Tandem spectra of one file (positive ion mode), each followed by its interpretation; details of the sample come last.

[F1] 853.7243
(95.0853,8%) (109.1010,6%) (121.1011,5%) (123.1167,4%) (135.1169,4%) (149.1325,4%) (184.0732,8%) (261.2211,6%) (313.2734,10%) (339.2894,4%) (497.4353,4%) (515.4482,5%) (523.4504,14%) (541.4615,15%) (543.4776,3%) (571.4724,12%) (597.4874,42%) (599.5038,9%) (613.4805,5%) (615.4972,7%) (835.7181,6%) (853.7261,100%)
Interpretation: Ion formula probably C55H97O6+. It comes off at 3904 s.
Fragment ions: 853.7261 C55H97O6+ (precursor); 835.7181 C55H95O5+ (H2O lost); 615.4972 C39H67O5+; 613.4805 C39H65O5+; 599.5038 C39H67O4+; 597.4874 C39H65O4+; 571.4724 C37H63O4+; 543.4776 C36H63O3+; 541.4615 C36H61O3+; 523.4504 C36H59O2+; 515.4482 C34H59O3+; 497.4353 C34H57O2+; 339.2894 C21H39O3+; 313.2734 C19H37O3+; 261.2211 C18H29O+; 184.0732 C9H12O4+•; 149.1325 C11H17+; 135.1169 C10H15+; 123.1167 C9H15+; 121.1011 C9H13+; 109.1010 C8H13+; 95.0853 C7H11+

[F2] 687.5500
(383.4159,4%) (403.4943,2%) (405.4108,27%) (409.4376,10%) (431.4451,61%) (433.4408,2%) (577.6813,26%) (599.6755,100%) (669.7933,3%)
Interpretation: Composition C41H76NaO6+; not identified further. A better scan would help confirm this. It comes off at 3906 s.

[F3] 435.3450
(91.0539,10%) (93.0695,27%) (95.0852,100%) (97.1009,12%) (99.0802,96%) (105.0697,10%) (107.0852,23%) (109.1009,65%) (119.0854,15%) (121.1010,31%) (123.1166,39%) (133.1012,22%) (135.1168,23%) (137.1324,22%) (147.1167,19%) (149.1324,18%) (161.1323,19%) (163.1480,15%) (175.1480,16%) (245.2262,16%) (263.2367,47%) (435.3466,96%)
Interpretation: Likely formula C27H48O5 ([M+H-H2O]+, ion C27H47O4+). It comes off at 3908 s.
Fragment ions: 435.3466 C27H47O4+ (precursor); 263.2367 C18H31O+ (C9H16O3 lost); 245.2262 C18H29+ (C9H18O4 lost); 175.1480 C13H19+; 163.1480 C12H19+; 161.1323 C12H17+; 149.1324 C11H17+; 147.1167 C11H15+; 137.1324 C10H17+; 135.1168 C10H15+; 133.1012 C10H13+; 123.1166 C9H15+; 121.1010 C9H13+; 119.0854 C9H11+; 109.1009 C8H13+; 107.0852 C8H11+; 105.0697 C8H9+; 99.0802 C6H11O+; 97.1009 C7H13+; 95.0852 C7H11+; 93.0695 C7H9+; 91.0539 C7H7+

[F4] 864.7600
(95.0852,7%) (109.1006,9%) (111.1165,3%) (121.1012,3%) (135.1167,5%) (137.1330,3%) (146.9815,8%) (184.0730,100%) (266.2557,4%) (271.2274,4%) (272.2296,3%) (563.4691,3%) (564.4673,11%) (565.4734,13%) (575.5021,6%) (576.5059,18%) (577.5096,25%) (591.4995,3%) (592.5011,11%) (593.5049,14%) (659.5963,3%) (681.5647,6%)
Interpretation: Small ions: 109.1006 C8H13+, 95.0852 C7H11+. No confident formula. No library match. It comes off at 3909 s.

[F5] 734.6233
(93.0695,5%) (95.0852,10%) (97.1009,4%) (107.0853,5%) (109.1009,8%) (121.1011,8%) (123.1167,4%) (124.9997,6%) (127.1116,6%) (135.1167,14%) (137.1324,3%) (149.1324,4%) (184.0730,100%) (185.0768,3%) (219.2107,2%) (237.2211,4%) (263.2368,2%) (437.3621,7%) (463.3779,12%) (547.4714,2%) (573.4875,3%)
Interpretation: Small ions: 135.1167 C10H15+, 121.1011 C9H13+, 109.1009 C8H13+, 107.0853 C8H11+, 95.0852 C7H11+, 93.0695 C7H9+. No confident formula. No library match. It comes off at 3910 s.

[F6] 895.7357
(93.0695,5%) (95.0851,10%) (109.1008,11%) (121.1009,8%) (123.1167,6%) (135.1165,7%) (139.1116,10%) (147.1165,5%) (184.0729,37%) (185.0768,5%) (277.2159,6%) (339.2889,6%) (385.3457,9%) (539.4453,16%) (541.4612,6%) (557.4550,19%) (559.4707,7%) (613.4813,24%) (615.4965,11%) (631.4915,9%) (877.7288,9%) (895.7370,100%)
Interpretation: Mass differences fit H2O to 877.7288. Small ions: 147.1165 C11H15+, 135.1165 C10H15+, 123.1167 C9H15+, 121.1009 C9H13+, 109.1008 C8H13+, 95.0851 C7H11+, 93.0695 C7H9+. No confident formula. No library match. It comes off at 3910 s.

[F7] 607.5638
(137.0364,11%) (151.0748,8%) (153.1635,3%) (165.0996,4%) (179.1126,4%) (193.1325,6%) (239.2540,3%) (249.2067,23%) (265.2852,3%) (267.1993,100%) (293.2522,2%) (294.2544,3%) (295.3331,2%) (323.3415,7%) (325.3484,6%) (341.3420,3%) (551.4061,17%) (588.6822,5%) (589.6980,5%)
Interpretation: Composition C39H75O4+; not identified further. A better scan would help confirm this. It comes off at 3913 s.

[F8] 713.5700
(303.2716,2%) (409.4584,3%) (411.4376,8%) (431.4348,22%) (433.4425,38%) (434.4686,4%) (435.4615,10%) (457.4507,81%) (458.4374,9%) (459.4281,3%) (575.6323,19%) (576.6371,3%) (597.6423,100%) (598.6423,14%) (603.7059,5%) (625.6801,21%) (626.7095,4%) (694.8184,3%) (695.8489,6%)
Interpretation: Composition C43H78NaO6+; not identified further. A better scan would help confirm this. It comes off at 3916 s.

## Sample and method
Source: Papio anubis
Acquired on: LTQ Orbitrap Velos (Thermo Scientific)
Material: fetal cardiac tissue
Dataset: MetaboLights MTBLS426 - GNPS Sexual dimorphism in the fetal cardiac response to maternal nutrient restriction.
Tags: Papio anubis
Repository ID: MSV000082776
